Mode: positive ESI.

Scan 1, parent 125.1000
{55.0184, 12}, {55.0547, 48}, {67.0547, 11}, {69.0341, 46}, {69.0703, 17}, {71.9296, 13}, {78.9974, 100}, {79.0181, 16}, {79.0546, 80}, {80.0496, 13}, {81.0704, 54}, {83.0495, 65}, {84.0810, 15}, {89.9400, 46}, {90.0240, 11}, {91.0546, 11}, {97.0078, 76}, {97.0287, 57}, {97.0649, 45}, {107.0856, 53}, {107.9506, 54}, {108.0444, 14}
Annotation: No formula scored well. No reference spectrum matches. Elutes at 4.1 min.

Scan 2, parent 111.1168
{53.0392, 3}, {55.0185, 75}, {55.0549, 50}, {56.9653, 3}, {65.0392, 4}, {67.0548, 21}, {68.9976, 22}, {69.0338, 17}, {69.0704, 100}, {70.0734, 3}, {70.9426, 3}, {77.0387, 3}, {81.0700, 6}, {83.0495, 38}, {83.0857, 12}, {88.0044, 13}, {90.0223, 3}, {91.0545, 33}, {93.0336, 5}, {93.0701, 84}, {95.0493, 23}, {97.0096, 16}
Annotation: Precursor loses C2H4 to 83.0857, C3H6 to 69.0704, C4H8 to 55.0549. Fragment formulas: 69.0704 C5H9+, 55.0549 C4H7+. Composition C8H15+; not identified further. Elutes at 4.1 min.

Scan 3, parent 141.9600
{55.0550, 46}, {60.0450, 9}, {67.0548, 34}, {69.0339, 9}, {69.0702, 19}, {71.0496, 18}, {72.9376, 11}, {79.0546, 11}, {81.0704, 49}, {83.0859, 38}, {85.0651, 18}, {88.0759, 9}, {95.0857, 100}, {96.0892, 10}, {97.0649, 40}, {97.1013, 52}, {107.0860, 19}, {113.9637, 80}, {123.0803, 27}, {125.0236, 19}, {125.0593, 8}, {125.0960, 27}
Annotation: No formula scored well. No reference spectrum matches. Elutes at 4.1 min.

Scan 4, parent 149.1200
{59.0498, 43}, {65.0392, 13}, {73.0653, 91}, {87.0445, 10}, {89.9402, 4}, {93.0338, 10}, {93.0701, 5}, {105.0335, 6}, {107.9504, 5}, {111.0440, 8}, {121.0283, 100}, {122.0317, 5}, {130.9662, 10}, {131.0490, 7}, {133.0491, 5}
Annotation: Small ions: 93.0701 C7H9+. No formula scored well. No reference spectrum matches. Elutes at 4.1 min.

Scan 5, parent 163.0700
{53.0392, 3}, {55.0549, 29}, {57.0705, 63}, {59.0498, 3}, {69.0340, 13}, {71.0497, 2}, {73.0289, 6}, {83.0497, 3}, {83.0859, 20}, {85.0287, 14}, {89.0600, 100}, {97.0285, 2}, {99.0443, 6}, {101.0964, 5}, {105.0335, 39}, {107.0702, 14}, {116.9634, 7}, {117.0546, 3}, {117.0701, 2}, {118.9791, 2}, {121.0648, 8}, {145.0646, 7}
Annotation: Small ions: 107.0702 C4H11O3+, 89.0600 C4H9O2+, 85.0287 C4H5O2+, 73.0289 C3H5O2+. Commonly read as 89.0600 (polyethylene glycol unit), though other structures fit. No formula scored well. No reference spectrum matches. Elutes at 4.1 min.

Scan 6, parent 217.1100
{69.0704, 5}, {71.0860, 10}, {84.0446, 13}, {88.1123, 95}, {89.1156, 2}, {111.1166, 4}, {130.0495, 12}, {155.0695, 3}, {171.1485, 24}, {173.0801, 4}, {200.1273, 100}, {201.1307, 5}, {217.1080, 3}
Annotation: Small ions: 88.1123 C5H14N+, 84.0446 C4H6NO+, 71.0860 C5H11+, 69.0704 C5H9+. No formula scored well. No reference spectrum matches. Elutes at 4.1 min.

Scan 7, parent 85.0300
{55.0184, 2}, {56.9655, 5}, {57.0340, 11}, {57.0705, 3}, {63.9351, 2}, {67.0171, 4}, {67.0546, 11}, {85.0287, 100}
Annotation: Small ions: 57.0340 C3H5O+, 55.0184 C3H3O+. No formula scored well. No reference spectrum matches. Elutes at 4.1 min.

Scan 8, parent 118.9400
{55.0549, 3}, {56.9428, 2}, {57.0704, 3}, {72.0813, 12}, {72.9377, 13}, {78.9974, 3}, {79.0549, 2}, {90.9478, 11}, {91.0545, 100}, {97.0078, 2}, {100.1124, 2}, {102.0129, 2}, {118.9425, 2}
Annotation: No formula scored well. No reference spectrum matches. Elutes at 4.1 min.

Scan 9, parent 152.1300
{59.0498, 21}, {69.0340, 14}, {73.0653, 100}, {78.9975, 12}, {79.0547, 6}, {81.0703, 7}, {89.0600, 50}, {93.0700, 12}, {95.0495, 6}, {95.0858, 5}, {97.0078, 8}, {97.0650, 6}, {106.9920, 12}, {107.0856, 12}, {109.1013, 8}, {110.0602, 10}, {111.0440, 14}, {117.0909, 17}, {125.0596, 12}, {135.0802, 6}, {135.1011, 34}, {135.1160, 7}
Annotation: Small ions: 109.1013 C8H13+, 107.0856 C8H11+, 95.0858 C7H11+, 93.0700 C7H9+, 81.0703 C6H9+, 79.0547 C6H7+. No formula scored well. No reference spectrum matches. Elutes at 4.1 min.

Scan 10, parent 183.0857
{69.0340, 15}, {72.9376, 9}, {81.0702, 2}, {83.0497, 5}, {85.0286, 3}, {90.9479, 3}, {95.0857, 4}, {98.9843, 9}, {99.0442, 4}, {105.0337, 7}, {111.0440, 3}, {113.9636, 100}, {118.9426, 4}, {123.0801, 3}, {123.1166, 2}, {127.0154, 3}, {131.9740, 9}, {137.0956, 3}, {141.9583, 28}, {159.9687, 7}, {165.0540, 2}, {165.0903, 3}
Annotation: Peaks explained: 99.0442 C5H7O2+, 83.0497 C5H7O+, 69.0340 C4H5O+. Composition C6H15O6+; not identified further. Some main peaks are unassigned, so the spectrum may be mixed. Elutes at 4.2 min.

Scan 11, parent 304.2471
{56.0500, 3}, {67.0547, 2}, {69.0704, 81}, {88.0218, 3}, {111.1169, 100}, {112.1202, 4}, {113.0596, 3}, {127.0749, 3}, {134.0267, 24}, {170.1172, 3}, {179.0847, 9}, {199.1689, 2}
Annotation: Fragment formulas: 111.1169 C8H15+, 69.0704 C5H9+. [M+NH4]+ of C16H30O4; a weak lead is 2,2,4-Trimethyl-1,3-pentadienol diisobutyrate, CC(C)C(=O)OCC(C)(C)C(OC(=O)C(C)C)C(C)C or something close to it. Elutes at 4.2 min.
Candidates for C16H30O4 [M+NH4]+, with the chance of each: 2,2,4-Trimethyl-1,3-pentadienol diisobutyrate, CC(C)C(=O)OCC(C)(C)C(OC(=O)C(C)C)C(C)C, p=25% | 2,4,4-trimethylpentane-1,3-diyl bis(2-methylpropanoate), CC(C)C(=O)OCC(C)C(OC(=O)C(C)C)C(C)(C)C, p=5% | (3-butanoyloxy-2,2,4-trimethylpentyl) butanoate, CCCC(=O)OCC(C)(C)C(OC(=O)CCC)C(C)C, p=4% | something else, p=66%

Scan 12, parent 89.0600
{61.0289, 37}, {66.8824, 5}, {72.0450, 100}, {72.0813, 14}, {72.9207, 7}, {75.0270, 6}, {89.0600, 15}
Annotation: Precursor loses C2H4 to 61.0289. Small ions: 61.0289 C2H5O2+. No formula scored well. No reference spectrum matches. Elutes at 4.2 min.

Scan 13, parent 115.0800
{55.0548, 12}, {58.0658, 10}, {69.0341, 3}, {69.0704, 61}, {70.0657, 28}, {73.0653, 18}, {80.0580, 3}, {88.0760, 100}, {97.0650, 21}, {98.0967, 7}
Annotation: No formula scored well. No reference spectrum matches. Elutes at 4.2 min.

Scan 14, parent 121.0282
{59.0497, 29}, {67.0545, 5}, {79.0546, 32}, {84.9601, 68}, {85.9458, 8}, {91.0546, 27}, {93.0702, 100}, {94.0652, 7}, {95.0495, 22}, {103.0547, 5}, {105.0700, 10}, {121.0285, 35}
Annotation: Best ion formula, uncertain: C7H5O2+. A better scan would help confirm this. Some main peaks are unassigned, so the spectrum may be mixed. Elutes at 4.3 min.

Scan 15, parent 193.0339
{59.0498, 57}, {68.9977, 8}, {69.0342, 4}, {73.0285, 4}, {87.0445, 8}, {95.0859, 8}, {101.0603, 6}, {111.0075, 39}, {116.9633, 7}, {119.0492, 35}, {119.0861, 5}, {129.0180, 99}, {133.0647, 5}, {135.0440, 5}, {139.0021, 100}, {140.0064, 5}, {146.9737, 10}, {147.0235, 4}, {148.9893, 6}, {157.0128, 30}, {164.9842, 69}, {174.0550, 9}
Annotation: Precursor loses 2 H2O to 157.0128, 3 H2O to 139.0021, CH2O2 + H2O to 129.0180. Main product ions: 129.0180 C5H5O4+, 59.0498 C3H7O+. Likely Citric acid, O=C(O)CC(O)(CC(=O)O)C(=O)O (C6H8O7, [M+H]+). Elutes at 4.3 min.
Candidates for C6H8O7 [M+H]+, with the chance of each: Citric acid, O=C(O)CC(O)(CC(=O)O)C(=O)O, p=72% | 2-(dioxiran-3-ylmethyl)-2-hydroxybutanedioic acid, O=C(O)CC(O)(CC1OO1)C(=O)O, p=8% | 2-[(3R)-3,5,5-trihydroxy-2-oxooxolan-3-yl]acetic acid, O=C(O)CC1(O)CC(O)(O)OC1=O, p=7% | 2-(1-hydroperoxyethenyl)-2-hydroxybutanedioic acid, C=C(OO)C(O)(CC(=O)O)C(=O)O, p=4% | something else, p=9%

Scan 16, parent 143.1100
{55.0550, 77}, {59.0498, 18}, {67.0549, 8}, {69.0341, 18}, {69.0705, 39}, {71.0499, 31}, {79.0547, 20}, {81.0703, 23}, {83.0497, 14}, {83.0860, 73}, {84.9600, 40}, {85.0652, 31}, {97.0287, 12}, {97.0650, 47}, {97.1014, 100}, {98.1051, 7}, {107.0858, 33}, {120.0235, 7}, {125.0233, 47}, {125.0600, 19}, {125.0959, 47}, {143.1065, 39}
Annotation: No formula scored well. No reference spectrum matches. Elutes at 4.3 min.

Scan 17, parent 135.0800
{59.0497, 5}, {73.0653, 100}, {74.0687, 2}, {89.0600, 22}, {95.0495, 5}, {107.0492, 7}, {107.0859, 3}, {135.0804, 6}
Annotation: Main product ions: 107.0492 C7H7O+, 95.0495 C6H7O+, 59.0497 C3H7O+. Composition C9H11O+; not identified further. Elutes at 4.3 min.

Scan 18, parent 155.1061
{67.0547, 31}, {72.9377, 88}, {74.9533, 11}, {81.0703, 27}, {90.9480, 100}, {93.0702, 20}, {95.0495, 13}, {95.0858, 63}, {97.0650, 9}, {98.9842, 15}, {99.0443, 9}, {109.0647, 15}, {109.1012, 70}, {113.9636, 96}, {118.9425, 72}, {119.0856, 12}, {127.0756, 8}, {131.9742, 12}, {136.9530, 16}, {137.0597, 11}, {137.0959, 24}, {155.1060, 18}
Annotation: Precursor loses H2O to 137.0959, CH2O2 to 109.1012, C2H6O to 109.0647, C2H4O2 to 95.0858. Fragment formulas: 109.1012 C8H13+, 95.0858 C7H11+, 81.0703 C6H9+, 67.0547 C5H7+. Ion C9H15O2+, likely [M+H]+ of C9H14O2; structure open. Some main peaks are unassigned, so the spectrum may be mixed. Elutes at 4.4 min.

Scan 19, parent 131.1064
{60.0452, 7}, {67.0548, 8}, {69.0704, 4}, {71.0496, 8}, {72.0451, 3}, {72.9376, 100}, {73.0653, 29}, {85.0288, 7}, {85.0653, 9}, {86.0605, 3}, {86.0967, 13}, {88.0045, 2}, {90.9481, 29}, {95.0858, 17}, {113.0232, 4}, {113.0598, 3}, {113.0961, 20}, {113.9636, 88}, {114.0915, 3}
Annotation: Precursor loses H2O to 113.0961, 2 H2O to 95.0858. Small ions: 113.0961 C7H13O+, 86.0967 C5H12N+, 85.0653 C5H9O+, 73.0653 C4H9O+, 71.0496 C4H7O+. No formula scored well. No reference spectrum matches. Elutes at 4.4 min.

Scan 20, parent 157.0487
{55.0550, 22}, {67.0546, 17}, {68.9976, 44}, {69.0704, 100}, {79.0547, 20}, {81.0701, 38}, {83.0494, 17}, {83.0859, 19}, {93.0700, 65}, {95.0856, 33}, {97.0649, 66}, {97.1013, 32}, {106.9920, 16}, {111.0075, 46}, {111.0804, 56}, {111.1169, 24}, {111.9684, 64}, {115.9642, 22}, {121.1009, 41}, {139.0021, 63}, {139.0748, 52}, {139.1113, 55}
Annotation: Precursor loses C2H6O to 111.0075, C2H2O3 to 83.0494. Best ion formula, uncertain: C7H9O4+. A better scan would help confirm this. Elutes at 4.4 min.

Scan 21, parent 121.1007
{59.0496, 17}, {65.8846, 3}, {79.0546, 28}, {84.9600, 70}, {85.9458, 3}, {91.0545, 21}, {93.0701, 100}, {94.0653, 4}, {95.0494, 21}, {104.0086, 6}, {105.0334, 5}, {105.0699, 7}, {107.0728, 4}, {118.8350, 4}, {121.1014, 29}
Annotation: Precursor loses C2H4 to 93.0701, C3H6 to 79.0546. Best ion formula, uncertain: C9H13+. The call may need more than this one scan. Elutes at 4.4 min.
Candidates for C9H14O [M+H-H2O]+, with the chance of each: 2-methylocta-3,5,7-trien-2-ol, C=CC=CC=CC(C)(C)O, p=9% | nona-3,5,7-trien-2-ol, CC=CC=CC=CC(C)O, p=6% | 2,6-dimethylhept-5-en-3-yn-2-ol, CC(C)=CC#CC(C)(C)O, p=3% | something else, p=82%

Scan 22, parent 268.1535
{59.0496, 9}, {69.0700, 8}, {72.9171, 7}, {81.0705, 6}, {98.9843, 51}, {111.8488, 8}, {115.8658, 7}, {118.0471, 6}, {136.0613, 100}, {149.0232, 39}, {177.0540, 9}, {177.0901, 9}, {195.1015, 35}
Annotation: Best ion formula, uncertain: C14H22NO4+. A better scan would help confirm this. Elutes at 4.4 min.

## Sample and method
Listed for the study as a whole: Bacteria, Fungi
MS platform: Q Exactive Plus
Study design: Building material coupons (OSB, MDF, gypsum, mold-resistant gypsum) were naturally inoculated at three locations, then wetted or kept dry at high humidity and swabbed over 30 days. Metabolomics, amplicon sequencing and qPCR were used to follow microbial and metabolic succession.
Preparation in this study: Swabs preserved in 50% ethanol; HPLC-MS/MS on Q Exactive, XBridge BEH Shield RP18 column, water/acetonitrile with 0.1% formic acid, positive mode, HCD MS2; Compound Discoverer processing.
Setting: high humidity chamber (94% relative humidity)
Material: building material coupon swab
Title: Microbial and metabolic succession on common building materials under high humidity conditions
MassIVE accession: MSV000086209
